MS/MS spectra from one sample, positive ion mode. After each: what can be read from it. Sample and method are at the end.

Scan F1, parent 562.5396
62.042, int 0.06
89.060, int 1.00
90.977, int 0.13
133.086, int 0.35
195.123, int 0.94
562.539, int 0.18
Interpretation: Fragments with one fitting formula: 133.086 C6H13O3+, 89.060 C4H9O2+. Possible markers: 133.086 (polyethylene glycol unit), 89.060 (polyethylene glycol unit). Retention time: 496 s.

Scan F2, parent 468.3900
89.060, int 1.00
133.086, int 0.49
177.112, int 0.11
239.149, int 0.06 = C10H23O6+
283.175, int 0.65 = C12H27O7+
451.363, int 0.06 = C24H51O7+ loss of NH3
468.389, int 0.08 = precursor
Interpretation: Likely formula C24H50O7 ([M+NH4]+, ion C24H54NO7+). Class: Organooxygen compounds. Confidence 0.84. Retention time: 502 s.
Structure candidates for C24H50O7 [M+NH4]+, most likely first: Hexaethylene glycol monododecyl ether, CCCCCCCCCCCCOCCOCCOCCOCCOCCOCCO 38%; CCCCCCCCCCC(C)OCCOCCOCCOCCOCCOCCO (in silico) 5%; something else 57%

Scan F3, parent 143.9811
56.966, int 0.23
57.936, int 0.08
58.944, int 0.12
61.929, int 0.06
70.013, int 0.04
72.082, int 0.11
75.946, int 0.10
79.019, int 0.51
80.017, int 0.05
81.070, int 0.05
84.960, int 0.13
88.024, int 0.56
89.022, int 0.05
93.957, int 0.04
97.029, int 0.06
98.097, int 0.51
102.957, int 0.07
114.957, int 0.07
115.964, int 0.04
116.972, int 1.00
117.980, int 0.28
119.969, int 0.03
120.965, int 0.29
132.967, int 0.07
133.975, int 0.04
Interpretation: Not annotated. Retention time: 504 s.

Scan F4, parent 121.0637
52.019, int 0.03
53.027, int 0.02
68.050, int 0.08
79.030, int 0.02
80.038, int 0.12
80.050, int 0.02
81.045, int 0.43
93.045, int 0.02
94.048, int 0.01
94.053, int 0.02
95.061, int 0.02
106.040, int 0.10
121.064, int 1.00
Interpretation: Fragments with one fitting formula: 106.040 C5H4N3+, 93.045 C5H5N2+, 81.045 C4H5N2+, 68.050 C4H6N+. Retention time: 495 s.

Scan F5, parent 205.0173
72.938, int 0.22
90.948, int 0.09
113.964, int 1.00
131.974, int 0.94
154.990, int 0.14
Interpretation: Reads as inorganic or metal-containing ion. Confidence 0.80. Retention time: 505 s.

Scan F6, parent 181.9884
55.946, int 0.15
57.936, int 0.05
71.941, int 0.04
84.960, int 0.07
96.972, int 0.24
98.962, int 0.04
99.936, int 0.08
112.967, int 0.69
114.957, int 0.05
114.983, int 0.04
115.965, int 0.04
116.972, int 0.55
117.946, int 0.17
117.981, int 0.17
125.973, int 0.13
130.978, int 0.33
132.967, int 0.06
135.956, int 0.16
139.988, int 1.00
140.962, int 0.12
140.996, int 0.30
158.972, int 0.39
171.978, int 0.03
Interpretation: Reads as inorganic or metal-containing ion. Confidence 0.80. Retention time: 505 s.

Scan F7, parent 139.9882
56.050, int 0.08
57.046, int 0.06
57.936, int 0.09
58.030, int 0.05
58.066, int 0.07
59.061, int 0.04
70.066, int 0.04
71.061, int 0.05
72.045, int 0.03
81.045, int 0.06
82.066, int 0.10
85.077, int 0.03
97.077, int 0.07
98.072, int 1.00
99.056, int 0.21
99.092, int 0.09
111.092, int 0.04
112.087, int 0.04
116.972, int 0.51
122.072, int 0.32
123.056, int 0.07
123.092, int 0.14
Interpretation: Not annotated. Retention time: 498 s.

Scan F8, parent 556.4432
87.045, int 0.04 = C4H7O2+
89.060, int 1.00 = C4H9O2+
107.071, int 0.05 = C4H11O3+
133.086, int 0.50 = C6H13O3+
177.112, int 0.12 = C8H17O4+
371.228, int 0.49 = C16H35O9+
539.417, int 0.04
556.443, int 0.20 = precursor
Interpretation: [M+NH4]+ of C28H58O9; probably Octaethylene glycol monododecyl ether, CCCCCCCCCCCCOCCOCCOCCOCCOCCOCCOCCOCCO or a near isomer. Class: Organooxygen compounds. Confidence 0.71. Retention time: 500 s.
Structure candidates for C28H58O9 [M+NH4]+, most likely first: Octaethylene glycol monododecyl ether, CCCCCCCCCCCCOCCOCCOCCOCCOCCOCCOCCOCCO 71%; something else 29%

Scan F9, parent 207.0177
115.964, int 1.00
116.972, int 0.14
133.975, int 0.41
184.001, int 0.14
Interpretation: Reads as inorganic or metal-containing ion. Confidence 0.80. Retention time: 504 s.

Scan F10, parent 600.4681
68.986, int 0.03
87.045, int 0.06 = C4H7O2+
89.060, int 1.00 = C4H9O2+
107.071, int 0.04
133.086, int 0.45 = C6H13O3+
177.113, int 0.07 = C8H17O4+
186.997, int 0.03
325.913, int 0.04
354.792, int 0.03
371.226, int 0.04
415.253, int 0.34 = C18H39O10+
600.465, int 0.18 = precursor
Interpretation: [M+NH4]+ of C30H62O10; probably Polidocanol, CCCCCCCCCCCCOCCOCCOCCOCCOCCOCCOCCOCCOCCO or a near isomer. Class: Organooxygen compounds. Confidence 0.85. Retention time: 494 s.
Structure candidates for C30H62O10 [M+NH4]+, most likely first: Polidocanol, CCCCCCCCCCCCOCCOCCOCCOCCOCCOCCOCCOCCOCCO 85%; something else 15%

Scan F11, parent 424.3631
57.071, int 0.03
71.086, int 0.04
89.060, int 1.00
107.070, int 0.04 = C4H11O3+
133.086, int 0.48
151.097, int 0.06 = C6H15O4+
177.112, int 0.08
195.122, int 0.08 = C8H19O5+
239.149, int 0.83 = C10H23O6+
407.336, int 0.08
Interpretation: [M+NH4]+ of C22H46O6; probably Laureth-5, CCCCCCCCCCCCOCCOCCOCCOCCOCCO or a near isomer. Class: Organooxygen compounds. Confidence 0.77. Retention time: 494 s.
Structure candidates for C22H46O6 [M+NH4]+, most likely first: Laureth-5, CCCCCCCCCCCCOCCOCCOCCOCCOCCO 49%; CCCCCCCCCCC(C)OCCOCCOCCOCCOCCO 17%; CCCCCCCCCC(CC)OCCOCCOCCOCCOCCO 9%; CCCCCCCC(CCCC)OCCOCCOCCOCCOCCO 4%; something else 21%

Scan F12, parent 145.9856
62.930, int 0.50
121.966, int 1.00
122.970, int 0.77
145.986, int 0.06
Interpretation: Reads as inorganic or metal-containing ion. Confidence 0.80. Retention time: 500 s.

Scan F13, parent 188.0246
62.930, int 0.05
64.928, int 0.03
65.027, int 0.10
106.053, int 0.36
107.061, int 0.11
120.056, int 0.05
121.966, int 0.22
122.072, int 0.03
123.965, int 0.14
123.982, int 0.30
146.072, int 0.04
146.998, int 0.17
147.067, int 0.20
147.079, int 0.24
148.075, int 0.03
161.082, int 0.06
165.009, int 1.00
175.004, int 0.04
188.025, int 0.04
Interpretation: Reads as inorganic or metal-containing ion. A better scan would help confirm this. Confidence 0.78. Retention time: 498 s.

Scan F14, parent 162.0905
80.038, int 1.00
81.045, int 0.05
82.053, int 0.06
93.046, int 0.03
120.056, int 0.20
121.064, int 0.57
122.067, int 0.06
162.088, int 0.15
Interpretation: Fragments with one fitting formula: 120.056 C6H6N3+. Retention time: 497 s.

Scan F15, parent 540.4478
87.044, int 0.04
89.060, int 1.00
107.071, int 0.04 = C4H11O3+
133.086, int 0.53
177.112, int 0.11
327.201, int 0.55 = C14H31O8+
540.449, int 0.14 = precursor
Interpretation: Tentatively CCCCCCCCCCCCCCOCCOCCOCCOCCOCCOCCOCCO or a related isomer (C28H58O8, [M+NH4]+). Class: Organooxygen compounds. Confidence 0.61. Retention time: 500 s.
Structure candidates for C28H58O8 [M+NH4]+, most likely first: CCCCCCCCCCCCCCOCCOCCOCCOCCOCCOCCOCCO 61%; something else 39%

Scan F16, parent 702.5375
87.045, int 0.10 = C4H7O2+
89.060, int 1.00 = C4H9O2+
93.035, int 0.07
117.024, int 0.06
133.086, int 0.51 = C6H13O3+
166.892, int 0.07
176.157, int 0.07
177.113, int 0.09 = C8H17O4+
274.994, int 0.06
309.264, int 0.07
480.382, int 0.08
503.308, int 0.28 = C22H47O12+
560.009, int 0.07
702.535, int 0.37 = precursor
Interpretation: Ion formula probably C35H76NO12+. Confidence 0.58. Retention time: 497 s.
Structure candidates for C35H72O12 [M+NH4]+, most likely first: CCCCCCCCCCCCCOCCOCCOCCOCCOCCOCCOCCOCCOCCOCCOCCO 41%; something else 59%

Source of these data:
Organism or sample type: Solanum tuberosum
Instrument: Orbitrap
Material: tuber skin (periderm)
Extract: methanol with 1% acetic acid
Repository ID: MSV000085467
